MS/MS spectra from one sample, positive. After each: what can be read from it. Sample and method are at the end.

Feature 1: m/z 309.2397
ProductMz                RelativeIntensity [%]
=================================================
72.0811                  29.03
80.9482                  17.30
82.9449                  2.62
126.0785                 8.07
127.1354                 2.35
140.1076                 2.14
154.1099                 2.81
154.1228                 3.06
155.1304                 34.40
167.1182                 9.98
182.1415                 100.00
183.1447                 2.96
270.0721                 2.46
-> Best ion formula, uncertain: C17H34NaO3+. This ion alone may not settle the call. Much of the strong signal is not assigned to this ion. tR 3.9 min.

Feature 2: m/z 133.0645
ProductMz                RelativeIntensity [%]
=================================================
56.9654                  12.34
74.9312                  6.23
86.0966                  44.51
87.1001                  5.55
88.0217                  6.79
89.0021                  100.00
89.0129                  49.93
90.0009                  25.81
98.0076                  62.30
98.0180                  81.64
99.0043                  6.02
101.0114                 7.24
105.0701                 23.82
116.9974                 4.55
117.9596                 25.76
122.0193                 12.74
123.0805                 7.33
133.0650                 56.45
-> Losses from the precursor: CO to 105.0701. Low-mass fragments fit 105.0701 C8H9+, 86.0966 C5H12N+. No formula scored well. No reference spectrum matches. tR 3.8 min.

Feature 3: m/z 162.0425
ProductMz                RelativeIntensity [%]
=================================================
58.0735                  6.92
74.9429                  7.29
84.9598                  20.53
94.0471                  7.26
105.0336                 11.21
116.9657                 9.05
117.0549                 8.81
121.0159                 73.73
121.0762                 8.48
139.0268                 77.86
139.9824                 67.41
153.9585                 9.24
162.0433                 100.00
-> No formula scored well. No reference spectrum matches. tR 3.9 min.

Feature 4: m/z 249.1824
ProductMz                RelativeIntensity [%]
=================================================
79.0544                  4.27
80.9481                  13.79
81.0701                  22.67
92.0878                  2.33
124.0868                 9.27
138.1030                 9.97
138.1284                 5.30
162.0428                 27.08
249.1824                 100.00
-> The ion is C14H26NaO2+. This ion alone may not settle the call. tR 3.9 min.

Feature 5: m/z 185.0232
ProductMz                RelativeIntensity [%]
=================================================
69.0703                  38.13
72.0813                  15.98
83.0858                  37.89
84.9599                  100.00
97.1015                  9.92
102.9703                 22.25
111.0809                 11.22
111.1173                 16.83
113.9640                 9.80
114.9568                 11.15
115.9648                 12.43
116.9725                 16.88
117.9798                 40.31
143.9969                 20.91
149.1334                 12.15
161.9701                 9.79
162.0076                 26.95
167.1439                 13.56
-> Reads as inorganic or metal-containing ion. A better scan would help confirm this. tR 3.8 min.

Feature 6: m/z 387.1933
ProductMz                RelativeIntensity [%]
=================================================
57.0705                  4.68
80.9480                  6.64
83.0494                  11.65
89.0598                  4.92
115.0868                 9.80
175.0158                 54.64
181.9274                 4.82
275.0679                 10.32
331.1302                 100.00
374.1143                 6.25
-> Best ion formula, uncertain: C19H32O6P+. tR 3.8 min.
Annotated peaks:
- m/z 57.0705 C4H9+
- m/z 83.0494 C5H7O+
- m/z 89.0598 C4H9O2+
- m/z 175.0158 C6H8O4P+
- m/z 275.0679 C11H16O6P+ loss of C8H16
- m/z 331.1302 C15H24O6P+ loss of C4H8
Chance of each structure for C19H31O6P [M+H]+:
- CC(C)(C)c1ccc(OP2(=O)OCC(CO)(CO)CO2)c(C(C)(C)C)c1 (in silico): 0.18
- not listed: 0.82

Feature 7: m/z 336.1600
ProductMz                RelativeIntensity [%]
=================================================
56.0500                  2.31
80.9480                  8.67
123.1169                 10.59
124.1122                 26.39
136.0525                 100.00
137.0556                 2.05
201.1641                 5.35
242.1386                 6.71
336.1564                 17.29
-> Tentative formulas, best first: C21H22NO3+, score 0.88. Assuming C21H22NO3+: peaks explained: 124.1122 C8H14N+, 123.1169 C9H15+. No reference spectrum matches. tR 3.8 min.

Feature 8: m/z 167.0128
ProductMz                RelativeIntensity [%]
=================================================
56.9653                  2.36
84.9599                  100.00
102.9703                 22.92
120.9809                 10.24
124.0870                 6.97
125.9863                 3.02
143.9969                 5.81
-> Reads as inorganic or metal-containing ion. tR 3.7 min.

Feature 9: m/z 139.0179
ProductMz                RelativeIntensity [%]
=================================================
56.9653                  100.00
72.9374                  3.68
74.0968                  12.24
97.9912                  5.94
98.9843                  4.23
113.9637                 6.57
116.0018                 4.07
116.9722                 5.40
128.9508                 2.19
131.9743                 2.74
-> Reads as inorganic or metal-containing ion. tR 3.7 min.

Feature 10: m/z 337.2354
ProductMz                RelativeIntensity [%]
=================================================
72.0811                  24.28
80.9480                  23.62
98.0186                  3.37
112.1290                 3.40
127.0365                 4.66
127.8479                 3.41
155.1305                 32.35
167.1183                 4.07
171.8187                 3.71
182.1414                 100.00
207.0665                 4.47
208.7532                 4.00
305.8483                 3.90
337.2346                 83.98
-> The ion is C18H34NaO4+. A better scan would help confirm this. Much of the strong signal is not assigned to this ion. tR 3.9 min.

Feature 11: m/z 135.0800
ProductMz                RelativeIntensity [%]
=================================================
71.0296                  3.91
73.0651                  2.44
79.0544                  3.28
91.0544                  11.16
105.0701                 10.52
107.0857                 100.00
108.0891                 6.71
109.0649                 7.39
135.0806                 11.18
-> C9H11O+; most likely C9H10O as [M+H]+. No structure assigned. Likely class: Benzene and substituted derivatives. tR 3.9 min.
Annotated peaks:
- m/z 91.0544 C7H7+ loss of C2H4O
- m/z 105.0701 C8H9+ loss of CH2O
- m/z 107.0857 C8H11+ loss of CO
- m/z 109.0649 C7H9O+ loss of C2H2
- m/z 135.0806 precursor
Chance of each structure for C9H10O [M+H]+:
- 3,4-Dimethylbenzaldehyde, Cc1ccc(C=O)cc1C: 0.15
- 2,4-Dimethylbenzaldehyde, Cc1ccc(C=O)c(C)c1: 0.07
- 3,5-Dimethylbenzaldehyde, Cc1cc(C)cc(C=O)c1: 0.04
- not listed: 0.74

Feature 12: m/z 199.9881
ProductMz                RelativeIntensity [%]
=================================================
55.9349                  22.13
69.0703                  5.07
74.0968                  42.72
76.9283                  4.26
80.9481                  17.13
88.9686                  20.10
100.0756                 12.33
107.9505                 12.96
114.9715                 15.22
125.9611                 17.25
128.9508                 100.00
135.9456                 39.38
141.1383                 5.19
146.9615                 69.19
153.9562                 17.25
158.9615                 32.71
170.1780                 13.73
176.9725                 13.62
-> Reads as inorganic or metal-containing ion. tR 3.8 min.

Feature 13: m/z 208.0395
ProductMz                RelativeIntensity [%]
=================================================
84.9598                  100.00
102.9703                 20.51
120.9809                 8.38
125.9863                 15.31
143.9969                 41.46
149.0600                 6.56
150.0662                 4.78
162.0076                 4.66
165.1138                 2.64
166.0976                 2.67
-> Probably not a sample metabolite as such: calcium adduct ion, CaC7H10N3O2+. tR 3.7 min.

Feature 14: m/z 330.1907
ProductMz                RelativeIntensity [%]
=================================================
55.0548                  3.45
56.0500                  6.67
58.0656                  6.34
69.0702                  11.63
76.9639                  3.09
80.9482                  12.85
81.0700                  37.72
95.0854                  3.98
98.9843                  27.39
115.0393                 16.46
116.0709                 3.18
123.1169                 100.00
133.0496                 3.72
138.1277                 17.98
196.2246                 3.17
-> Best ion formula, uncertain: C16H28NO6+. tR 3.7 min.
Annotated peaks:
- m/z 56.0500 C3H6N+
- m/z 58.0656 C3H8N+
- m/z 69.0702 C5H9+
- m/z 81.0700 C6H9+
- m/z 115.0393 C5H7O3+
- m/z 123.1169 C9H15+
- m/z 138.1277 C9H16N+ loss of C7H12O6

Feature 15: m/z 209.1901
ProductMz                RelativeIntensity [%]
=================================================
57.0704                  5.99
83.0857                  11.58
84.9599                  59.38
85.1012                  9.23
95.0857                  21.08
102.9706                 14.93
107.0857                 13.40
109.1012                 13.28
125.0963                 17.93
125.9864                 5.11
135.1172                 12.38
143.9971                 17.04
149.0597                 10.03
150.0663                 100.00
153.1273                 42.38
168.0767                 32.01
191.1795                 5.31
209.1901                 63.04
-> The ion is C14H25O+. Much of the strong signal is not assigned to this ion. tR 3.7 min.

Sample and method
Source given for the study: environmental samples
Mass spectrometer: Q Exactive
Study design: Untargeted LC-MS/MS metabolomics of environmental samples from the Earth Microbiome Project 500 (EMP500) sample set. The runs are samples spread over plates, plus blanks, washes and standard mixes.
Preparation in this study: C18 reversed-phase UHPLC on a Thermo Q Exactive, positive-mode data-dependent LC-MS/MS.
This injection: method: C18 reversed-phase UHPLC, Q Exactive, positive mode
Title: EMP 500 Metabolomics
Keywords: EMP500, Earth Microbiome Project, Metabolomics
